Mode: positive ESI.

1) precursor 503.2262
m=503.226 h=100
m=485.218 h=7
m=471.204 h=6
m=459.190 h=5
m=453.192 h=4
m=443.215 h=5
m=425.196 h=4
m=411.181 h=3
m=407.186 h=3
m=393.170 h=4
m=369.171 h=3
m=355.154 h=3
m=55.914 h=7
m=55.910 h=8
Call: Tentative composition C27H35O9+. Eluted at 7.6 min.

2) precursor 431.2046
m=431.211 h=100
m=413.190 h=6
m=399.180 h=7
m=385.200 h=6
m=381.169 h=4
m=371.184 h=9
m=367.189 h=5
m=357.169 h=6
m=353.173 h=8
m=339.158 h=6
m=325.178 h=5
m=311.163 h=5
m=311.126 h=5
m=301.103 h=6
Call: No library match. Formula candidates: C24H31O7+ 0.87. If right, neutral C24H30O7, [M+H]+. Under C24H31O7+: fragment formulas: 399.180 C23H27O6+, 385.200 C23H29O5+, 381.169 C23H25O5+, 371.184 C22H27O5+, 367.189 C23H27O4+, 357.169 C21H25O5+, 353.173 C22H25O4+, 339.158 C21H23O4+, 325.178 C21H25O3+, 311.163 C20H23O3+, 311.126 C19H19O4+. Losses from the precursor: CH2O2 to 385.200, C2H4O2 to 371.184. Eluted at 7.9 min.

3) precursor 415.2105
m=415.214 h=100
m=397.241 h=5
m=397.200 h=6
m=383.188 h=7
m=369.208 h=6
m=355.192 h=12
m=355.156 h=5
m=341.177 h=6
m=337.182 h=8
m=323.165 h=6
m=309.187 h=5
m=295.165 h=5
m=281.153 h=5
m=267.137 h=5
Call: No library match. Formula: undetermined. Losses from the precursor: H2O to 397.200. Eluted at 8.7 min.

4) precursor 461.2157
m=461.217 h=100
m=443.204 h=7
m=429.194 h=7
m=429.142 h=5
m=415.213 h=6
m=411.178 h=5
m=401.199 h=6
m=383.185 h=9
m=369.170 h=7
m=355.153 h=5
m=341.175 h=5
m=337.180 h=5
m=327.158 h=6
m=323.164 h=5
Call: Tentative composition C25H33O8+. Confidence 0.61. Eluted at 7.7 min.
Assigned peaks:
- 323.164 C21H23O3+
- 327.158 C20H23O4+
- 341.175 C21H25O4+
- 355.153 C21H23O5+
- 383.185 C23H27O5+
- 411.178 C24H27O6+
- 443.204 C25H31O7+
- 461.217 C25H33O8+ precursor

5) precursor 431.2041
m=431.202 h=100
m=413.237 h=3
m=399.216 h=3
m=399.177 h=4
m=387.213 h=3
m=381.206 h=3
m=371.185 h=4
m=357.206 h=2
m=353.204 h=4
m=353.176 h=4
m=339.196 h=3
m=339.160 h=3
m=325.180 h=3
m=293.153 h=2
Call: The ion is C24H31O7+. A better scan would help confirm this. Eluted at 8.9 min.

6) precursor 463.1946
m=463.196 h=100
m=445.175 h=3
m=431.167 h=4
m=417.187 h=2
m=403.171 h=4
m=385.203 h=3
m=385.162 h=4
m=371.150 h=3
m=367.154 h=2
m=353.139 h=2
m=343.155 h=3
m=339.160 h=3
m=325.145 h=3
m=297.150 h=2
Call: The ion is C24H31O9+. A better scan would help confirm this. Eluted at 7.4 min.

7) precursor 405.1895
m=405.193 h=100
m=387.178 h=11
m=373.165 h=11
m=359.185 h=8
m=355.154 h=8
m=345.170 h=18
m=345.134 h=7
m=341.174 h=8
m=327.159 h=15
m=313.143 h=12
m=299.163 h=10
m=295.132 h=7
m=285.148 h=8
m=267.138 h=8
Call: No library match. Formula: undetermined. Losses from the precursor: H2O to 387.178. Eluted at 7.3 min.

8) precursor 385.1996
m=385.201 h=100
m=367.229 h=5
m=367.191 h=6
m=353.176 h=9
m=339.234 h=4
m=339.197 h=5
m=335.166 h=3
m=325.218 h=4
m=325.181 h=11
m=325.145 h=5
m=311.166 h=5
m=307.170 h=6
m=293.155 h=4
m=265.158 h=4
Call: Tentative composition C23H29O5+. Eluted at 9.1 min.

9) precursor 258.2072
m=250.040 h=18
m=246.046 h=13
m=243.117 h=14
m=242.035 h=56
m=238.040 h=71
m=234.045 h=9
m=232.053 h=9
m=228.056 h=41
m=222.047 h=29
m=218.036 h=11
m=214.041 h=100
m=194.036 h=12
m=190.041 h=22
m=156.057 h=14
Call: The ion is C14H28NO3+. A better scan would help confirm this. Eluted at 8.1 min.

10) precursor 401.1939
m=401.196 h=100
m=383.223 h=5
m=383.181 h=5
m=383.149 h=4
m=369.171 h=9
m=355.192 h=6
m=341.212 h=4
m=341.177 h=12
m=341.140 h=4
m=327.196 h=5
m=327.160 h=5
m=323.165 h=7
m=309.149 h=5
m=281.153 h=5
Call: Tentative composition C23H29O6+. May be an in-source fragment. Eluted at 8.5 min.

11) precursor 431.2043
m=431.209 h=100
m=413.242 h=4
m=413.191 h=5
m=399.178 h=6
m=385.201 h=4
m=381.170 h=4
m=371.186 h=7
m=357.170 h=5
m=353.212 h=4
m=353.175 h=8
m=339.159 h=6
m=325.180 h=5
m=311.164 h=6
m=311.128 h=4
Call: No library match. Formula: undetermined. Losses from the precursor: CH4O to 399.178. Eluted at 8.3 min.

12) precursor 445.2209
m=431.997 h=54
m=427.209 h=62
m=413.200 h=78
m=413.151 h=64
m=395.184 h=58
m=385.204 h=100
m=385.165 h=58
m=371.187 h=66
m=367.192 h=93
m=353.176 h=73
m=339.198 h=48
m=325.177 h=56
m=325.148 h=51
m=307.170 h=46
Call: The ion is C25H33O7+. A better scan would help confirm this. Eluted at 8.3 min.

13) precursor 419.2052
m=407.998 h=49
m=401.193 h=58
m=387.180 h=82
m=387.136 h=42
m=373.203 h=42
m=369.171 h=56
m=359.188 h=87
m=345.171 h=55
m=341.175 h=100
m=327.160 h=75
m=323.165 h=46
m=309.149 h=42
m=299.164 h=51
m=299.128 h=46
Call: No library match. Formula candidates: C24H27N4O3+ 0.09. Losses from the precursor: H2O to 401.193. Eluted at 8.1 min.

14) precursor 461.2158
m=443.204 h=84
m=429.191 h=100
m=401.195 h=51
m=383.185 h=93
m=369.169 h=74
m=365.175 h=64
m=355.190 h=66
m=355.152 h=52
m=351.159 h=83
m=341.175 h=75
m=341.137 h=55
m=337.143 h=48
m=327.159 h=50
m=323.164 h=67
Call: C25H33O8+; most likely C25H32O8 as [M+H]+. No structure assigned. Confidence 0.88. Eluted at 8.0 min.
Assigned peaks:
- 327.159 C20H23O4+
- 341.137 C20H21O5+
- 341.175 C21H25O4+
- 351.159 C22H23O4+
- 355.152 C21H23O5+
- 355.190 C22H27O4+
- 365.175 C23H25O4+
- 369.169 C22H25O5+
- 383.185 C23H27O5+
- 401.195 C23H29O6+
- 443.204 C25H31O7+

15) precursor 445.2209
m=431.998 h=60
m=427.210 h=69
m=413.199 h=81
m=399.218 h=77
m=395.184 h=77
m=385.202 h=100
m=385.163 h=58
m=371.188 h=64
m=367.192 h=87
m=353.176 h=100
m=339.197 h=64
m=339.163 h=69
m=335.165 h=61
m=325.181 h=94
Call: The ion is C25H33O7+. A better scan would help confirm this. Eluted at 8.4 min.

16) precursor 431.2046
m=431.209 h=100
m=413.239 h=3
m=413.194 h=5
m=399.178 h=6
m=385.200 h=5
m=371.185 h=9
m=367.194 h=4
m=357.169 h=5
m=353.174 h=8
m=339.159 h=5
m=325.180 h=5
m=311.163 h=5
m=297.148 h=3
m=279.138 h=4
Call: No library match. Formula candidates: C23H28N4NaO3+ 0.12. Losses from the precursor: H2O to 413.194, CH4O to 399.178. Eluted at 8.2 min.

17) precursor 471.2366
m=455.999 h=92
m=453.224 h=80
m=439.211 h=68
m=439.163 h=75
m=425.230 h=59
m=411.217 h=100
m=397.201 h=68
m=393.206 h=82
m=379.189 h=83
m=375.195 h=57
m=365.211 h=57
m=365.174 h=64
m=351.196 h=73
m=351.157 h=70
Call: C27H35O7+; most likely C27H34O7 as [M+H]+. No structure assigned. Confidence 0.83. Eluted at 8.8 min.
Assigned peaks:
- 351.157 C22H23O4+
- 365.174 C23H25O4+
- 375.195 C25H27O3+
- 379.189 C24H27O4+
- 393.206 C25H29O4+
- 425.230 C26H33O5+
- 439.211 C26H31O6+
- 453.224 C27H33O6+
Candidates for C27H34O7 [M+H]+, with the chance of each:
- 0.19 Methyl angolensate, C=C1C2CCC3(C)C(c4ccoc4)OC(=O)CC13OC1CC(=O)C(C)(C)C(CC(=O)OC)C12C
- 0.03 C=C1C2CCC3(C)C(c4ccoc4)OC(=O)CC13OC1CC2(C)C(CC(=O)OC)C(C)(C)C1=O
- 0.78 other

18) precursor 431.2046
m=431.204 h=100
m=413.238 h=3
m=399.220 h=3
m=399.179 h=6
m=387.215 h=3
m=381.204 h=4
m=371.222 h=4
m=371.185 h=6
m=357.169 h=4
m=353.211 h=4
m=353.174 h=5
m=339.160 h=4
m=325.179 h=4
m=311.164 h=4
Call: Tentative composition C24H31O7+. A better scan would help confirm this. Confidence 0.85. Eluted at 8.8 min.
Assigned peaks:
- 311.164 C20H23O3+
- 325.179 C21H25O3+
- 353.174 C22H25O4+
- 353.211 C23H29O3+
- 357.169 C21H25O5+
- 371.185 C22H27O5+
- 387.215 C23H31O5+
- 399.179 C23H27O6+
- 431.204 C24H31O7+ precursor

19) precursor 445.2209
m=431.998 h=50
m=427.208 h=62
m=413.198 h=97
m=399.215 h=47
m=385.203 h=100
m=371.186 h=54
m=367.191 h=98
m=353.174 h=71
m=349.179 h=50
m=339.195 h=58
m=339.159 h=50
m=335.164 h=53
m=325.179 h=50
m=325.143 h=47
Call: The ion is C25H33O7+. A better scan would help confirm this. Confidence 0.95. Eluted at 8.5 min.
Assigned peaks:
- 325.143 C20H21O4+
- 325.179 C21H25O3+
- 335.164 C22H23O3+
- 339.159 C21H23O4+
- 339.195 C22H27O3+
- 349.179 C23H25O3+
- 353.174 C22H25O4+
- 399.215 C24H31O5+
- 427.208 C25H31O6+

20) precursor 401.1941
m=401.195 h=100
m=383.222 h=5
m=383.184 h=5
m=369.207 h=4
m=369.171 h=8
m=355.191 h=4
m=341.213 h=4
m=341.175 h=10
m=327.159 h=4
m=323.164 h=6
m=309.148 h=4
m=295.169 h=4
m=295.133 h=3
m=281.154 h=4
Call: Tentative composition C23H29O6+. May be an in-source fragment. Eluted at 8.5 min.

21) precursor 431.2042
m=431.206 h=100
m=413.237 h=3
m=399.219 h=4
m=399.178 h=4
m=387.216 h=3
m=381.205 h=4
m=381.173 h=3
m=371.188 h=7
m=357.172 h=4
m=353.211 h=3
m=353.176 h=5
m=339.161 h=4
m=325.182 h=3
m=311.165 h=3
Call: Tentative composition C24H31O7+. A better scan would help confirm this. Eluted at 8.6 min.

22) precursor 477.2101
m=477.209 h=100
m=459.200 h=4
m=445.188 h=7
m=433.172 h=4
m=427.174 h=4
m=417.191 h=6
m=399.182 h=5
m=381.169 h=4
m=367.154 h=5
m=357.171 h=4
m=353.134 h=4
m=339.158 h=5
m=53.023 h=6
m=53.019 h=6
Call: The ion is C25H33O9+. A better scan would help confirm this. Eluted at 7.3 min.

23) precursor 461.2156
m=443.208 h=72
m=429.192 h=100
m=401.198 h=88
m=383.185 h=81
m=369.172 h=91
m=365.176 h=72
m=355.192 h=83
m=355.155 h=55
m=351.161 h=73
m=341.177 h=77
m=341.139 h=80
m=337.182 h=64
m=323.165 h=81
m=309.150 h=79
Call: The ion is C25H33O8+. A better scan would help confirm this. Eluted at 7.9 min.

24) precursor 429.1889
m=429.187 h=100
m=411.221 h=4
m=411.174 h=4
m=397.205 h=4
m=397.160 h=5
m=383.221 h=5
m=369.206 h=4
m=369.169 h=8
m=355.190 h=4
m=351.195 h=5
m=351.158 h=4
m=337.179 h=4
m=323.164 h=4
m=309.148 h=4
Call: Tentative composition C24H29O7+. Confidence 0.64. Eluted at 8.2 min.
Assigned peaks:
- 309.148 C20H21O3+
- 323.164 C21H23O3+
- 337.179 C22H25O3+
- 351.158 C22H23O4+
- 351.195 C23H27O3+
- 355.190 C22H27O4+
- 369.169 C22H25O5+
- 429.187 C24H29O7+ precursor

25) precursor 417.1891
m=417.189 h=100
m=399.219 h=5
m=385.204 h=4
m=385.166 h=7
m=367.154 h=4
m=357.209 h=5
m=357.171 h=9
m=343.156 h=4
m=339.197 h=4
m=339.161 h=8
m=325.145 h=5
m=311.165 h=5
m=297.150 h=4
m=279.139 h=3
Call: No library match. Formula: undetermined. Eluted at 8.0 min.

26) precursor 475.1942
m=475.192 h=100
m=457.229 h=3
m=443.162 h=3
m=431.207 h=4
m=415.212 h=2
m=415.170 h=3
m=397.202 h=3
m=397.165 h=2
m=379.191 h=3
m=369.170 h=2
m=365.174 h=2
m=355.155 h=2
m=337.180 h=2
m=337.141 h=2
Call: Tentative composition C25H31O9+. Another ion of the same compound would help confirm this. Eluted at 7.6 min.

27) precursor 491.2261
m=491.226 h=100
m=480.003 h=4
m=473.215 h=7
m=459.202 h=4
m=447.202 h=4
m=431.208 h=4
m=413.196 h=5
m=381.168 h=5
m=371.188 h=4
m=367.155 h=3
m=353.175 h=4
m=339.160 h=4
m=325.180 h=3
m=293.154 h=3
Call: Tentative composition C26H35O9+. Eluted at 7.8 min.

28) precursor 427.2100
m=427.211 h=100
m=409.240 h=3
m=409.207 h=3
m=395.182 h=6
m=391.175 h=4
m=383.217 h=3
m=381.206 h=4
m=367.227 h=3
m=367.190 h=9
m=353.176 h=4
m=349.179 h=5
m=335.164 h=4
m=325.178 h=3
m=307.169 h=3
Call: Tentative composition C25H31O6+. Another ion of the same compound would help confirm this. Confidence 0.66. Eluted at 8.8 min.
Assigned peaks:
- 307.169 C21H23O2+
- 325.178 C21H25O3+
- 349.179 C23H25O3+
- 367.190 C23H27O4+
- 381.206 C24H29O4+
- 395.182 C24H27O5+
- 427.211 C25H31O6+ precursor

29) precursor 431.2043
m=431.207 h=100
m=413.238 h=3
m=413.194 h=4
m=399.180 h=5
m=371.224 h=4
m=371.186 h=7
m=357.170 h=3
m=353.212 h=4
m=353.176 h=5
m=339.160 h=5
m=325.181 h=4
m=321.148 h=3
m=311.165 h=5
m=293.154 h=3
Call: The ion is C24H31O7+. A better scan would help confirm this. Eluted at 8.4 min.

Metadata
Source given for the study: environmental samples
Mass spectrometer: Q Exactive
Study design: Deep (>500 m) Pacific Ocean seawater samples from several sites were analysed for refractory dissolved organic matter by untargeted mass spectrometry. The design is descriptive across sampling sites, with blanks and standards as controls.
Material: deep seawater dissolved organic matter
Setting: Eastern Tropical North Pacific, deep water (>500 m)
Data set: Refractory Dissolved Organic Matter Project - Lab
Tags: dissolved organic matter
